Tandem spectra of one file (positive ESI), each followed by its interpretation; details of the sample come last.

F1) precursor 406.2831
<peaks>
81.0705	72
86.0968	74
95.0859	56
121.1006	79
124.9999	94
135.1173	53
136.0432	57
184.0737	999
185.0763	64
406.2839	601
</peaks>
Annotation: Fragments with one fitting formula: 135.1173 C10H15+, 121.1006 C9H13+, 95.0859 C7H11+, 86.0968 C5H12N+, 81.0705 C6H9+. No formula scored well. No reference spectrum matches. Observed at 751 s.

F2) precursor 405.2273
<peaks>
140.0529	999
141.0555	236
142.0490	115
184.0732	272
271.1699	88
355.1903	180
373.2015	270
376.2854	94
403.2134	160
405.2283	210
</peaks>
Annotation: Ion C23H33O6+, likely [M+H]+ of C23H32O6; structure open. Observed at 728 s.

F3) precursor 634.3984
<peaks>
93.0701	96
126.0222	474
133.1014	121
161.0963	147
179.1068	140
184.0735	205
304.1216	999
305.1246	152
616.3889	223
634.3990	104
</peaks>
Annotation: Precursor loses H2O to 616.3889. Fragments with one fitting formula: 133.1014 C10H13+, 93.0701 C7H9+. Ranked ion formulas (unconfirmed): C32H60NO9S+, score 0.09. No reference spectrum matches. Observed at 722 s.

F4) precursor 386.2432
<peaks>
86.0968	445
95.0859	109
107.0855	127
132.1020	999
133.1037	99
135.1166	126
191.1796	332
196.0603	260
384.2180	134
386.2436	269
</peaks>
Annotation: Fragments with one fitting formula: 135.1166 C10H15+, 107.0855 C8H11+, 95.0859 C7H11+, 86.0968 C5H12N+. Possible markers: 86.0968 (leucine or isoleucine immonium). No formula scored well. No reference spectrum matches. Observed at 759 s.

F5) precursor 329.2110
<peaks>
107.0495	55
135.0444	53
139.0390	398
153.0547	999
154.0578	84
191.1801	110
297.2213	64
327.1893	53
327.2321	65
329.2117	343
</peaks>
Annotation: Ion C21H29O3+, likely [M+H]+ of C21H28O3; structure open. Estimated probability 0.74. Observed at 732 s.
Peak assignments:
- 107.0495 C7H7O+
- 135.0444 C8H7O2+ loss of C13H22O
- 139.0390 C7H7O3+ loss of C14H22
- 153.0547 C8H9O3+ loss of C13H20
- 329.2117 C21H29O3+ (precursor)

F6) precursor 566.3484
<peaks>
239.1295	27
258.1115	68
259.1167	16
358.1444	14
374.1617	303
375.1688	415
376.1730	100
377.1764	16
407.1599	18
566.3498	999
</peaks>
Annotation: Ranked ion formulas (unconfirmed): C34H48NO6+, score 0.34; C31H52NO6S+, score 0.25. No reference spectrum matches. Observed at 748 s.

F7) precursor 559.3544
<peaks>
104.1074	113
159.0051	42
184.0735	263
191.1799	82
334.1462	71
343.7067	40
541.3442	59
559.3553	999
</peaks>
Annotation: Precursor loses H2O to 541.3442. Fragments with one fitting formula: 104.1074 C5H14NO+. Possible markers: 104.1074 (choline). No formula scored well. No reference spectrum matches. Observed at 734 s.

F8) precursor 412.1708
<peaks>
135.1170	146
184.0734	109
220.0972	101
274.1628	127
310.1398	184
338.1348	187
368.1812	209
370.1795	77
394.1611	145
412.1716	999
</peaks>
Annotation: Precursor loses H2O to 394.1611, CO2 to 368.1812. Ranked ion formulas (unconfirmed): C20H31NO4PS+, score 0.63. The first would be C20H30NO4PS as [M+H]+. If C20H31NO4PS+: assigned ions: 394.1611 C20H29NO3PS+, 274.1628 C17H24NS+, 184.0734 C5H15NO4P+, 135.1170 C10H15+. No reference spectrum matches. Observed at 730 s.

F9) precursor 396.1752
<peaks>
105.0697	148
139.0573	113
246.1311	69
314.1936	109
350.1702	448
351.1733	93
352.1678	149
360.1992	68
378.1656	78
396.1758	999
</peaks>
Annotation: Precursor loses H2O to 378.1656, HCl to 360.1992, CH2O2 to 350.1702. Fragments with one fitting formula: 105.0697 C8H9+. No formula scored well. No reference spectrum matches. Observed at 788 s.

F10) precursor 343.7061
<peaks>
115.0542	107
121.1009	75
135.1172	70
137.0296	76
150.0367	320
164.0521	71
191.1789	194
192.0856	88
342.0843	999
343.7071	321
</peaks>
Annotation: Fragments with one fitting formula: 135.1172 C10H15+, 121.1009 C9H13+, 115.0542 C9H7+. No formula scored well. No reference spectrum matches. Observed at 766 s.

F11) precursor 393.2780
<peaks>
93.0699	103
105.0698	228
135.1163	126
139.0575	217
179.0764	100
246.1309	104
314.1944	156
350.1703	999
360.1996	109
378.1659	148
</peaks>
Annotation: Fragments with one fitting formula: 135.1163 C10H15+, 105.0698 C8H9+, 93.0699 C7H9+. No formula scored well. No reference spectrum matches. Observed at 792 s.

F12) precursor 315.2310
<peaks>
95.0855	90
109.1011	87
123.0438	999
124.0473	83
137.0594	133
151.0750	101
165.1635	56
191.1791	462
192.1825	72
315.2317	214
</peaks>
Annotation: Ion C21H31O2+, likely [M+H]+ of C21H30O2; structure open. Estimated probability 0.89. Observed at 801 s.
Peak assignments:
- 95.0855 C7H11+
- 109.1011 C8H13+
- 123.0438 C7H7O2+ loss of C14H24
- 137.0594 C8H9O2+ loss of C13H22
- 151.0750 C9H11O2+ loss of C12H20
- 165.1635 C12H21+ loss of C9H10O2
- 315.2317 C21H31O2+ (precursor)
Chance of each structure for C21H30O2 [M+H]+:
- 10% CC1=CCC2C(C)(C)CCCC2(C)C1Cc1cc(O)ccc1O
- 5% CC1CCC2C(C)(C)CCCC23Oc2ccc(O)cc2CC13C
- 5% CC1(C)CCCC2(C)C1CCC1(C)Oc3ccc(O)cc3CC12
- 4% CC1(C)CCCC2(C)C1CCC1(C)Oc3cccc(O)c3CC12
- 3% CC1CCC2=C(CCCC2(C)C)C1(C)Cc1cc(O)ccc1O
- 73% not listed

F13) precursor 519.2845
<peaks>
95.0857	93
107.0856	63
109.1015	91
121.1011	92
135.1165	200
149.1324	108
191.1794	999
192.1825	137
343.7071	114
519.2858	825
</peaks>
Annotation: Fragments with one fitting formula: 149.1324 C11H17+, 135.1165 C10H15+, 121.1011 C9H13+, 109.1015 C8H13+, 107.0856 C8H11+, 95.0857 C7H11+. Ranked ion formulas (unconfirmed): C31H39N2O5+, score 0.09. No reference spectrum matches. Observed at 799 s.

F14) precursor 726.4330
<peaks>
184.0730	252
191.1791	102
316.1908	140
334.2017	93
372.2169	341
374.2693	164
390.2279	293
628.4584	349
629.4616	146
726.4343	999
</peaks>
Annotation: Precursor loses H3PO4 to 628.4584. Ranked ion formulas (unconfirmed): C38H65NO10P+, score 0.24. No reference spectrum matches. Observed at 800 s.

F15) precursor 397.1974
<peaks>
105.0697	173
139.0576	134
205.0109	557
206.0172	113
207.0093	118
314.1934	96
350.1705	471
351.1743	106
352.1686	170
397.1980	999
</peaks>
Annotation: Best ion formula, uncertain: C22H30NaO5+. This scan alone may not settle the call. Observed at 784 s.

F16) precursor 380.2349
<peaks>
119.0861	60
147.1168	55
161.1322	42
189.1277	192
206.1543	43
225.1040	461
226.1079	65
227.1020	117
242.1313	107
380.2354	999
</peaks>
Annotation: Fragments with one fitting formula: 161.1322 C12H17+, 147.1168 C11H15+, 119.0861 C9H11+. Ranked ion formulas (unconfirmed): C20H34N3O2S+, score 0.11. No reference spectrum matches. Observed at 719 s.

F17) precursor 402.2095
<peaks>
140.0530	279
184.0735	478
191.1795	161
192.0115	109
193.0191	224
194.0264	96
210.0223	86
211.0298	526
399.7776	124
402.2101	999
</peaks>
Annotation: No formula scored well. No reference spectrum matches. Observed at 724 s.

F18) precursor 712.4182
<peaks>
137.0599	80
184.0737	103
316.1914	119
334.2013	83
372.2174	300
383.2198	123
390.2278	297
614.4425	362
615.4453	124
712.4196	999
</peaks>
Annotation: Precursor loses H3PO4 to 614.4425. No formula scored well. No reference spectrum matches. Observed at 740 s.

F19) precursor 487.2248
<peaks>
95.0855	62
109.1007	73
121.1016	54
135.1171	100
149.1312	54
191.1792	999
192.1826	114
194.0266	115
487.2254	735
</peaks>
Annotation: Fragments with one fitting formula: 135.1171 C10H15+, 121.1016 C9H13+, 109.1007 C8H13+, 95.0855 C7H11+. No formula scored well. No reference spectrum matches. Observed at 789 s.

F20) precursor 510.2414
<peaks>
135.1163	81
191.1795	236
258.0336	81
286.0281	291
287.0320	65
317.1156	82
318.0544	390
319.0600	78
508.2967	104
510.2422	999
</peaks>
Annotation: Fragments with one fitting formula: 135.1163 C10H15+. No formula scored well. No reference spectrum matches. Observed at 795 s.

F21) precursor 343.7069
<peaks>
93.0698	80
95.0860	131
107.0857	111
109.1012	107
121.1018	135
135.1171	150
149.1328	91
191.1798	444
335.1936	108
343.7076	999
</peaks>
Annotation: Fragments with one fitting formula: 135.1171 C10H15+, 121.1018 C9H13+, 109.1012 C8H13+, 107.0857 C8H11+, 95.0860 C7H11+, 93.0698 C7H9+. No formula scored well. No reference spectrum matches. Observed at 728 s.

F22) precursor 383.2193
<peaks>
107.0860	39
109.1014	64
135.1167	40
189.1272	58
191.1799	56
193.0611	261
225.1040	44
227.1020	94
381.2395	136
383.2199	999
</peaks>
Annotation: Ion C22H32NaO4+, likely [M+Na]+ of C22H32O4; structure open. This scan alone may not settle the call. Estimated probability 0.89. Observed at 725 s.
Peak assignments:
- 107.0860 C8H11+
- 109.1014 C8H13+
- 135.1167 C10H15+
- 189.1272 C13H17O+ loss of C9H15NaO3
- 193.0611 C12H10NaO+ loss of C10H22O3
- 383.2199 C22H32NaO4+ (precursor)
Chance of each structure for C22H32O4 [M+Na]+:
- 17% C=CC1(C)CC2=CCC3C(C)(C(=O)O)CCCC3(C)C2CC1OC(C)=O
- 83% not listed

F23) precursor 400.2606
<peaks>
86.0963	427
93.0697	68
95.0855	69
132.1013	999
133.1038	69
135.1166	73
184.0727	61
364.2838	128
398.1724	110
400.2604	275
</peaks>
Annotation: Best ion formula, uncertain: C26H35NNaO+. Another ion of the same compound would help confirm this. Much of the strong signal is not assigned to this ion. Observed at 812 s.

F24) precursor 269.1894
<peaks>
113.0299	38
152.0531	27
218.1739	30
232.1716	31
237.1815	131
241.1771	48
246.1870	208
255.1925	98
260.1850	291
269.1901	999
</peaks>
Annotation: Best ion formula, uncertain: C19H25O+. This spectrum alone may not be enough to confirm it. Observed at 731 s.

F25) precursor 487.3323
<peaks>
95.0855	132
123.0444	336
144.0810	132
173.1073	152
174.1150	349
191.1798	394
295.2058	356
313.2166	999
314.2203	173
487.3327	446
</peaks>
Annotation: Fragments with one fitting formula: 144.0810 C10H10N+, 95.0855 C7H11+. Ranked ion formulas (unconfirmed): C32H43N2O2+, score 0.16. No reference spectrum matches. Observed at 718 s.

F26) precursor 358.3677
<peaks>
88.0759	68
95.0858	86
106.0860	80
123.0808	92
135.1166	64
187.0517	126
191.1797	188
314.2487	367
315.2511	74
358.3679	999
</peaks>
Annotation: Fragments with one fitting formula: 135.1166 C10H15+, 106.0860 C4H12NO2+, 95.0858 C7H11+, 88.0759 C4H10NO+. No formula scored well. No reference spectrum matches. Observed at 768 s.

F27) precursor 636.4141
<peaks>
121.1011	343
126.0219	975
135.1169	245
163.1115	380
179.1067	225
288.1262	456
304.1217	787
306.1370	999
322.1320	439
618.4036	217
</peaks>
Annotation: Precursor loses H2O to 618.4036. Fragments with one fitting formula: 135.1169 C10H15+, 121.1011 C9H13+. No formula scored well. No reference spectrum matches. Observed at 775 s.

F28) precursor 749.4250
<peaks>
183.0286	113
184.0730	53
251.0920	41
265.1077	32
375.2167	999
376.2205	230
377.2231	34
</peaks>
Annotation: Ion C44H61O10+, likely [2M+H]+ of C22H30O5; structure open. Another ion of the same compound would help confirm this. Estimated probability 0.84. Observed at 783 s.
Peak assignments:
- 183.0286 C8H7O5+
- 251.0920 C13H15O5+
- 375.2167 C22H31O5+

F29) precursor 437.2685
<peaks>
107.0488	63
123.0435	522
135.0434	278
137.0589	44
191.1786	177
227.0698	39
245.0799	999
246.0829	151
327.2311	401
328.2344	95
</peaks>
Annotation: Best ion formula, uncertain: C28H37O4+. Estimated probability 0.51. Observed at 811 s.
Peak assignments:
- 107.0488 C7H7O+
- 123.0435 C7H7O2+
- 135.0434 C8H7O2+
- 137.0589 C8H9O2+
- 245.0799 C14H13O4+ loss of C14H24
- 327.2311 C22H31O2+ loss of C6H6O2

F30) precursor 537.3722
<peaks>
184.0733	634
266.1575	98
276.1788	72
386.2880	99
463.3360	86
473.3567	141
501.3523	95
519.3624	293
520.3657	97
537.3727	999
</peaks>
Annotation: Precursor loses H2O to 519.3624, 2 H2O to 501.3523, CH2O2 + H2O to 473.3567. Ranked ion formulas (unconfirmed): C30H53N2O4S+, score 0.82. The first would be C30H52N2O4S as [M+H]+. If C30H53N2O4S+: fragments: 519.3624 C30H51N2O3S+, 501.3523 C30H49N2O2S+, 473.3567 C29H49N2OS+, 463.3360 C27H47N2O2S+, 386.2880 C25H40NS+, 276.1788 C17H26NS+, 266.1575 C15H24NOS+. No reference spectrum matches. Observed at 730 s.

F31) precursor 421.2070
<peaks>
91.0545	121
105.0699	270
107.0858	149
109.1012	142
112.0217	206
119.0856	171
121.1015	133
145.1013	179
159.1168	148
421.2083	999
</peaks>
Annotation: Fragments with one fitting formula: 159.1168 C12H15+, 145.1013 C11H13+, 121.1015 C9H13+, 119.0856 C9H11+, 109.1012 C8H13+, 107.0858 C8H11+, 105.0699 C8H9+, 91.0545 C7H7+. Possible markers: 91.0545 (benzyl or tropylium). No formula scored well. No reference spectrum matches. Observed at 745 s.

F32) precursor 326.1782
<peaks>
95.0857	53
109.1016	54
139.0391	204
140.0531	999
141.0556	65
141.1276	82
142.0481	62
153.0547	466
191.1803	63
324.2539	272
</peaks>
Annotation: Ranked ion formulas (unconfirmed): C17H28NO3S+, score 0.84. The first would be C17H27NO3S as [M+H]+. If C17H28NO3S+: main product ions: 153.0547 C8H9O3+, 141.1276 C9H17O+, 140.0531 C7H10NS+, 139.0391 C7H7O3+, 109.1016 C8H13+, 95.0857 C7H11+. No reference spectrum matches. Observed at 739 s.

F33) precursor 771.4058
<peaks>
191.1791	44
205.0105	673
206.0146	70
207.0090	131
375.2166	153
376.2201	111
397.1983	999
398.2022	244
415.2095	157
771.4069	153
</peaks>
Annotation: Ion C44H60NaO10+, likely [2M+Na]+ of C22H30O5; structure open. Another ion of the same compound would help confirm this. Estimated probability 0.89. Observed at 783 s.
Peak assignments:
- 205.0105 C8H6NaO5+
- 771.4069 C44H60NaO10+ (precursor)

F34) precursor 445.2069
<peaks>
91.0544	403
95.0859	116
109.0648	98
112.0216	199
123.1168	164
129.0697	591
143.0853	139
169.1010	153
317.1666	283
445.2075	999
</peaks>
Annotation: Tentatively Conulothiazole C, CC(=CC(C)CC(C)CCC(=CCl)Cc1ccccc1)C(=O)NC(C)c1nccs1 (C25H33ClN2OS, [M+H]+). Estimated probability 0.59. Observed at 794 s.
Peak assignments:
- 91.0544 C7H7+
- 95.0859 C7H11+
- 109.0648 C7H9O+
- 112.0216 C5H6NS+
- 123.1168 C9H15+
- 129.0697 C10H9+
- 143.0853 C11H11+
- 169.1010 C13H13+
- 445.2075 C25H34ClN2OS+ (precursor)
Chance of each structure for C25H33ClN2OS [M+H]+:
- 59% Conulothiazole C, CC(=CC(C)CC(C)CCC(=CCl)Cc1ccccc1)C(=O)NC(C)c1nccs1
- 41% not listed

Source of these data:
Organism or sample type: Smenospongia (sponge)
Sample metadata: setting: Florida Keys; material: frozen sponge tissue; method: C18 reversed phase, positive ESI, Bruker ImpactII Qq-TOF; extract: dichloromethane-methanol (1:1)
Project: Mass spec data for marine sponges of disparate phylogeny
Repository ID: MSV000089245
